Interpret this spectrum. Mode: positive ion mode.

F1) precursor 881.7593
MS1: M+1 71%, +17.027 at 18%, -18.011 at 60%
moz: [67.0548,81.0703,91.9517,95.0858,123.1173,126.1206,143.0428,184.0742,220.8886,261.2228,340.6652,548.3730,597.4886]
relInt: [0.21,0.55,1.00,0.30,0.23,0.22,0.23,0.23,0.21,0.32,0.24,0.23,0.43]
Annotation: Fragments with one fitting formula: 123.1173 C9H15+, 95.0858 C7H11+, 81.0703 C6H9+, 67.0548 C5H7+. No formula scored well. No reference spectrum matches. Retention time: 18.8 min. Energy setting: 27.5.

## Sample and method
Species: Mus musculus
Mass spectrometer: Thermo Q Exactive Orbitrap
Study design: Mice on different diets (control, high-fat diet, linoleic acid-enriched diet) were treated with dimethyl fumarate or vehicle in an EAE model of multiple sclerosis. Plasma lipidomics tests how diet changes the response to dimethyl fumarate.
Run details: medium: control diet; treatment: vehicle; material: blood plasma; diet: ctrl; sample source: Plasma
Data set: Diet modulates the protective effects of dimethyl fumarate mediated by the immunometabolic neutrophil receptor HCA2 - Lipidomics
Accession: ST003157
